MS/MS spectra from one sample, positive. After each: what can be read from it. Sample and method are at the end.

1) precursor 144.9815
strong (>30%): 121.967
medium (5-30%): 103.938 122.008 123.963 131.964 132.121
Reads as inorganic or metal-containing ion. (p = 0.80). tR 568 s.

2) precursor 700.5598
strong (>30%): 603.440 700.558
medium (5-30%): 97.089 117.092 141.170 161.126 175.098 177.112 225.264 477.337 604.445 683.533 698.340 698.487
Tentative composition C36H78NO11+. A better scan would help confirm this. tR 472 s.

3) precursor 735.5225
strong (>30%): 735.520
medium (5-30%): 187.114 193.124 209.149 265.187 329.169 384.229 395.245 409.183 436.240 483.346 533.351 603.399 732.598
Tentative composition C37H76NaO12+. Another ion of the same compound would help confirm this. tR 456 s.

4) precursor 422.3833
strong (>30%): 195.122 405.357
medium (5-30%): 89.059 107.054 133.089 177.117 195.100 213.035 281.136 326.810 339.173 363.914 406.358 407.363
Tentative composition C23H52NO5+. A better scan would help confirm this. tR 463 s.

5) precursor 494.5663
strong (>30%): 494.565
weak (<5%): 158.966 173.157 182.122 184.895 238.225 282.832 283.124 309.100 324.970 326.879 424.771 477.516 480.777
Tentative composition C34H72N+. A better scan would help confirm this. tR 537 s.

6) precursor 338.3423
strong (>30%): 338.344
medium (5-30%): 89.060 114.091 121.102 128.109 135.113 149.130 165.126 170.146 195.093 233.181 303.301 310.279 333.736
Tentative composition C22H44NO+. A better scan would help confirm this. tR 504 s.

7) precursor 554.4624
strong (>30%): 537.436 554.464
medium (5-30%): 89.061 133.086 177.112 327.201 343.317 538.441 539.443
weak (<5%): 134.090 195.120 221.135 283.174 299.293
Tentatively CCCCCCCCCCCCCCCOCCOCCOCCOCCOCCOCCOCCO or a related isomer (C29H60O8, [M+NH4]+). (p = 0.65). tR 457 s.
Fragment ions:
- 283.174 = C12H27O7+
- 299.293 = C19H39O2+
- 327.201 = C14H31O8+
- 537.436 = C29H61O8+ loss of NH3
- 554.464 = C29H64NO8+ precursor
Possible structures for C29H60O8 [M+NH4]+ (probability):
- CCCCCCCCCCCCCCCOCCOCCOCCOCCOCCOCCOCCO, p=0.65
- something else, p=0.35

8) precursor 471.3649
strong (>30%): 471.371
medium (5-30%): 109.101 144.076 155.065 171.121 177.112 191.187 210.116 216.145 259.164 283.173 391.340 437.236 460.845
Tentative composition C25H52NaO6+. Another ion of the same compound would help confirm this. Some main peaks are unassigned, so the spectrum may be mixed. tR 465 s.

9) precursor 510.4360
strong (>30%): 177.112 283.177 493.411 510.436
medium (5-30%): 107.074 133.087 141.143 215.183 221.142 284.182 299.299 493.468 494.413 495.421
Tentatively CCCCCCCCCCCCCCCOCCOCCOCCOCCOCCOCCO or a related isomer (C27H56O7, [M+NH4]+). (p = 0.59). tR 457 s.
Fragment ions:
- 283.177 = C12H27O7+
- 493.411 = C27H57O7+ loss of NH3
- 510.436 = C27H60NO7+ precursor
Possible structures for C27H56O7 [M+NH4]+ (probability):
- CCCCCCCCCCCCCCCOCCOCCOCCOCCOCCOCCO, p=0.59
- something else, p=0.41

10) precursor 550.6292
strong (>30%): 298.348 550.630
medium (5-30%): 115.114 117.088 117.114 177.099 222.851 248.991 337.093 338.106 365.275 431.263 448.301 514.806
Tentative composition C38H80N+. Some main peaks are unassigned, so the spectrum may be mixed. tR 501 s.

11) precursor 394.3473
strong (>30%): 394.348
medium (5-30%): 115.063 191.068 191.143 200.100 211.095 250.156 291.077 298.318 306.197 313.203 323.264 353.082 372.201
Tentative composition C28H44N+. A better scan would help confirm this. Some main peaks are unassigned, so the spectrum may be mixed. tR 538 s.

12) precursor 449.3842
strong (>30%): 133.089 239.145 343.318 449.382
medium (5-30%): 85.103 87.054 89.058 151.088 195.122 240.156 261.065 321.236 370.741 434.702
C25H53O6+; most likely C25H52O6 as [M+H]+. No structure assigned. Some main peaks are unassigned, so the spectrum may be mixed. tR 462 s.

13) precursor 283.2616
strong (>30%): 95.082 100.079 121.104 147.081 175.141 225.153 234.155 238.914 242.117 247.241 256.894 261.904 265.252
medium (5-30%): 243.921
Tentative composition C18H35O2+. A better scan would help confirm this. Some main peaks are unassigned, so the spectrum may be mixed. tR 465 s.

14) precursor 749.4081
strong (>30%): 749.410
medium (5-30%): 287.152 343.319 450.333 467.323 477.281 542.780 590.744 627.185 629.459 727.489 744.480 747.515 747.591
No confident match or formula. tR 473 s.

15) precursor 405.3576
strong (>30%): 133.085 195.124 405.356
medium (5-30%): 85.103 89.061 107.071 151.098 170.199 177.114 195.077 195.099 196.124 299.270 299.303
C23H49O5+; most likely C23H48O5 as [M+H]+. No structure assigned. (p = 0.86). tR 462 s.
Fragment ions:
- 107.071 = C4H11O3+
- 151.098 = C6H15O4+
- 195.124 = C8H19O5+
- 405.356 = C23H49O5+ precursor
Possible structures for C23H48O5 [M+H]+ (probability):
- 2-[2-[2-(2-pentadecoxyethoxy)ethoxy]ethoxy]ethanol, CCCCCCCCCCCCCCCOCCOCCOCCOCCO, p=0.29
- 1-[2-[2-[2-(2-pentoxyethoxy)ethoxy]ethoxy]ethoxy]decane, CCCCCCCCCCOCCOCCOCCOCCOCCCCC, p=0.05
- 2-[2-[2-(4-tridecoxybutoxy)ethoxy]ethoxy]ethanol, CCCCCCCCCCCCCOCCCCOCCOCCOCCO, p=0.04
- 1-[2-[2-[2-(2-heptoxyethoxy)ethoxy]ethoxy]ethoxy]octane, CCCCCCCCOCCOCCOCCOCCOCCCCCCC, p=0.04
- 2-[2-[2-(2-pentadecan-8-yloxyethoxy)ethoxy]ethoxy]ethanol, CCCCCCCC(CCCCCCC)OCCOCCOCCOCCO, p=0.03
- something else, p=0.55

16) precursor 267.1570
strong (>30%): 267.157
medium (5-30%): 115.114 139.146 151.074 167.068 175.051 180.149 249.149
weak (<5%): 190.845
Ion formula C13H24NaO4+; adduct and structure open. A better scan would help confirm this. (p = 0.96). tR 527 s.
Fragment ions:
- 115.114 = C7H15O+ loss of C6H9NaO3
- 151.074 = C7H12NaO2+ loss of C6H12O2
- 167.068 = C7H12NaO3+ loss of C6H12O
- 267.157 = C13H24NaO4+ precursor

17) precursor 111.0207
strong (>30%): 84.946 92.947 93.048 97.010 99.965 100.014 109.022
Tentative composition C2H8O3P+. A better scan would help confirm this. Some main peaks are unassigned, so the spectrum may be mixed. tR 485 s.

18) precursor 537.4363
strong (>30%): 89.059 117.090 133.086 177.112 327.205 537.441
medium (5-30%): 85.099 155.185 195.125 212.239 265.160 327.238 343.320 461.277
Ion formula C29H61O8+; adduct and structure open. A better scan would help confirm this. tR 459 s.

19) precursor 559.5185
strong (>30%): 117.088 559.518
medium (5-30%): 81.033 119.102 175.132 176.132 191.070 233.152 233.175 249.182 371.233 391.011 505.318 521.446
Tentative composition C34H68N2NaO2+. Another ion of the same compound would help confirm this. tR 536 s.

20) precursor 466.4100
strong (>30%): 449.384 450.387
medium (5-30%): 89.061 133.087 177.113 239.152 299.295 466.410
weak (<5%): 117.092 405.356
Tentatively CCCCCCCCCCCCCCCOCCOCCOCCOCCOCCO or a related isomer (C25H52O6, [M+NH4]+). (p = 0.55). tR 460 s.
Fragment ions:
- 117.092 = C6H13O2+
- 405.356 = C23H49O5+ loss of C2H7NO
- 449.384 = C25H53O6+ loss of NH3
- 466.410 = C25H56NO6+ precursor
Possible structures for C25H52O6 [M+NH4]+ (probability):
- CCCCCCCCCCCCCCCOCCOCCOCCOCCOCCO, p=0.55
- something else, p=0.45

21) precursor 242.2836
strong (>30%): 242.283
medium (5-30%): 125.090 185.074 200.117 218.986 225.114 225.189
Tentative composition C16H36N+. tR 553 s.

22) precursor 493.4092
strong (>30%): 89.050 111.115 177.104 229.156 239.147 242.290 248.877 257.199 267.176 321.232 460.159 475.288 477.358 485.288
Tentative composition C27H57O7+. A better scan would help confirm this. Some main peaks are unassigned, so the spectrum may be mixed. tR 463 s.

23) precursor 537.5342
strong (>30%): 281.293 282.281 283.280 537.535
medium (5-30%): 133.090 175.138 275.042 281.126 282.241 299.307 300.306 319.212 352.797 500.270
Tentative composition C34H69N2O2+. tR 531 s.

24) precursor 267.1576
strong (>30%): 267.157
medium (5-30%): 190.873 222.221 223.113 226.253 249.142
Tentative composition C15H23O4+. A better scan would help confirm this. tR 479 s.

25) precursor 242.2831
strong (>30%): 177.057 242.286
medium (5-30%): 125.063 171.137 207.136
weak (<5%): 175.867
Tentative composition C16H36N+. A better scan would help confirm this. tR 514 s.

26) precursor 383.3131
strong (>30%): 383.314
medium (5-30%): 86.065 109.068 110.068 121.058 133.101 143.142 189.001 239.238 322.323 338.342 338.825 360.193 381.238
Tentative composition C21H44NaO4+. Another ion of the same compound would help confirm this. tR 464 s.

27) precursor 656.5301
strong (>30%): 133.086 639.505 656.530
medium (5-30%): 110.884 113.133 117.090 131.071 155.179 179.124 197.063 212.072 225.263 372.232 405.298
Tentative composition C34H74NO10+. tR 473 s.

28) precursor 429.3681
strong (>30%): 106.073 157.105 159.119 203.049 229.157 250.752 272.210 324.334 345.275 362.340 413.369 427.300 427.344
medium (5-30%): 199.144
Tentative composition C29H49O2+. A better scan would help confirm this. tR 515 s.

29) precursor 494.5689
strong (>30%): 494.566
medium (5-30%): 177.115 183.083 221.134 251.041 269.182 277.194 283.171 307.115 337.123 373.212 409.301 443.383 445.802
Tentative composition C34H72N+. A better scan would help confirm this. Some main peaks are unassigned, so the spectrum may be mixed. tR 465 s.

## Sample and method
Species: Homo sapiens
Instrument: maXis
Method: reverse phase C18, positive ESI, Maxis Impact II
Time: Week 8
Material: skin swab, lower back
Clinical group: healthy
Project: Lululemon clothes study
Accession: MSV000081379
